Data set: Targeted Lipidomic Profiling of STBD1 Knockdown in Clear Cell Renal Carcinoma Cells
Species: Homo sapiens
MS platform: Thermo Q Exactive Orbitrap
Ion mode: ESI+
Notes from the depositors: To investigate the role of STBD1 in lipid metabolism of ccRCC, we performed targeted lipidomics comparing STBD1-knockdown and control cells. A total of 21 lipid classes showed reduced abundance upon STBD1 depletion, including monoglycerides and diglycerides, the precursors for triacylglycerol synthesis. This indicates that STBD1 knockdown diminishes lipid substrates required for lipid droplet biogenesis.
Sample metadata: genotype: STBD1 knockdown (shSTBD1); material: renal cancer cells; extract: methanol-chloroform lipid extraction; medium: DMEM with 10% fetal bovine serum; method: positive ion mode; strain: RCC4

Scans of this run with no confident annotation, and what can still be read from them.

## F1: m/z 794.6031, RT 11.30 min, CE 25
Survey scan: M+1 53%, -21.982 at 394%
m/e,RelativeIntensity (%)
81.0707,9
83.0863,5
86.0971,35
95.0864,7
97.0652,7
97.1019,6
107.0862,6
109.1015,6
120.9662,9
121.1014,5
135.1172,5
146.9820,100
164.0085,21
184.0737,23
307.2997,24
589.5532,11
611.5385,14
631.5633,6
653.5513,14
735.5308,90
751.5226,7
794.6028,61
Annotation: Tentatively the lipid PC O-36:2 (C44H86NO7P, [M+Na]+). Confidence 0.63.
Fragment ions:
m/z 794.6028 C44H86NNaO7P+ precursor
m/z 611.5385 C39H72NaO3+
m/z 307.2997 C19H40NaO+
m/z 164.0085 C2H8NNaO4P+
m/z 146.9820 C2H5NaO4P+
m/z 135.1172 C10H15+
m/z 121.1014 C9H13+
m/z 109.1015 C8H13+
m/z 107.0862 C8H11+
m/z 97.1019 C7H13+
m/z 97.0652 C6H9O+
m/z 95.0864 C7H11+
m/z 86.0971 C5H12N+
m/z 83.0863 C6H11+
m/z 81.0707 C6H9+

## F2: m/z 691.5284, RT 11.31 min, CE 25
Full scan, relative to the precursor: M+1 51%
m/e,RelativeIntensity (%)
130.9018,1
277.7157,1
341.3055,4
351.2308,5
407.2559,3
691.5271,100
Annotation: Best ion formula, uncertain: C43H72NaO5+.
Fragment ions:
m/z 691.5271 C43H72NaO5+ precursor
m/z 351.2308 C22H32NaO2+
m/z 341.3055 C21H41O3+

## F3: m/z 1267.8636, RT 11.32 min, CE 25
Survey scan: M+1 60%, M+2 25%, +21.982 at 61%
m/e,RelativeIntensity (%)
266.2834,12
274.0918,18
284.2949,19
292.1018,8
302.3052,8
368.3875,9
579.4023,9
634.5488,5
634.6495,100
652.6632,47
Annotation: C65H123N2O21+; most likely C65H122N2O21 as [M+H]+. No structure assigned. Much of the strong signal is not assigned to this ion.

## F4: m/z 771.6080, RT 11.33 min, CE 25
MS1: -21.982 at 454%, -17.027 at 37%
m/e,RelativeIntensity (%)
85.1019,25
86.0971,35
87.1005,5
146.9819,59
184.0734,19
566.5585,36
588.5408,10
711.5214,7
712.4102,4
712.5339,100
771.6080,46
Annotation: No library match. No formula scored well. Fragments with one fitting formula: 86.0971 C5H12N+, 85.1019 C6H13+.

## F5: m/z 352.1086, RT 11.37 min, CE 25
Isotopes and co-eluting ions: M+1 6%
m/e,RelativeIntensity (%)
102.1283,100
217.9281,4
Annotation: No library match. Ranked ion formulas (unconfirmed): C9H22NO13+ 0.35. Fragments with one fitting formula: 102.1283 C6H16N+.

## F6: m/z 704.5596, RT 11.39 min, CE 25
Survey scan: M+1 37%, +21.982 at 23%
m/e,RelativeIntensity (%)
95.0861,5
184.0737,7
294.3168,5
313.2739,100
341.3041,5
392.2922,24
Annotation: Composition C39H79NO7P+; not identified further.

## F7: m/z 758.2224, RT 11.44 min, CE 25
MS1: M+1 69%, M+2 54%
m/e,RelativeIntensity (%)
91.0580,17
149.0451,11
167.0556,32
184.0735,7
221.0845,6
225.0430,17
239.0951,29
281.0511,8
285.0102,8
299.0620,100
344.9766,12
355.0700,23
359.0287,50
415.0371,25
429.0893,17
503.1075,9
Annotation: Reads as siloxane background ion. Confidence 0.95.

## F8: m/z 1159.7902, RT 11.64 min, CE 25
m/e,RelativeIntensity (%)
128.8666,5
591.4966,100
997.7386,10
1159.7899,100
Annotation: Best ion formula, uncertain: C60H113NNaO18+. What was isolated is the M+1 isotope of that ion. The spectrum may be mixed.

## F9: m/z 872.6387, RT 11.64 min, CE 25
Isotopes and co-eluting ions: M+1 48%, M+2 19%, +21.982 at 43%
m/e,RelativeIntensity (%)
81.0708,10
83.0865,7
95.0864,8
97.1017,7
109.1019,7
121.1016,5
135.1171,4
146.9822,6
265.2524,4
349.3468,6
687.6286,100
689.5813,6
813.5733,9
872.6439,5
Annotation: Composition C48H91NO10P+; not identified further.

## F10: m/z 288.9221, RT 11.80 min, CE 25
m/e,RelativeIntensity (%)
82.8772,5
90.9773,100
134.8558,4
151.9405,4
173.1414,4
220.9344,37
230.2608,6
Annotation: Reads as inorganic or metal-containing ion. Confidence 0.65.

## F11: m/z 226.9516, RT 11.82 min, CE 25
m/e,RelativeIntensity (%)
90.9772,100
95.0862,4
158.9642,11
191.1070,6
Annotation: Reads as salt cluster ion (C3HO4F3Na3+). Confidence 0.97.

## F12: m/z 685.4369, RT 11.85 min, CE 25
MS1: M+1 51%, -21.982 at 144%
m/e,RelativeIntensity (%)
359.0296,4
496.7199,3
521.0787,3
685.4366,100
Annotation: Composition C42H63NaO4P+; not identified further. This ion alone may not settle the call.

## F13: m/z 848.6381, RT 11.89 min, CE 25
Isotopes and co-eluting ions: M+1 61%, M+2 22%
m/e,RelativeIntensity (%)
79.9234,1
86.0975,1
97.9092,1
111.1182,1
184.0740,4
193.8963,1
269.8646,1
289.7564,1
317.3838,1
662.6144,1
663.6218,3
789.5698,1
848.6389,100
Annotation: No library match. No formula scored well. Neutral losses: C3H9N to 789.5698. Fragments with one fitting formula: 86.0975 C5H12N+.

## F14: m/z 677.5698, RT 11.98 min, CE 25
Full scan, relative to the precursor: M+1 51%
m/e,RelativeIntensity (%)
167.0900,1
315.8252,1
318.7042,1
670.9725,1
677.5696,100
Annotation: Reads as inorganic or metal-containing ion. Confidence 0.65.

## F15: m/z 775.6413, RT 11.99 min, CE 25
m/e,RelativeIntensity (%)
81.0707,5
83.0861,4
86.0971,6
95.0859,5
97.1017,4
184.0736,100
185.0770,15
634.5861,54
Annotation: Lipid PC O-36:1 (C44H88NO7P, [M+H]+); chains and positions are not fixed. What was isolated is the M+1 isotope of that ion. Confidence 0.90. The spectrum may be mixed.
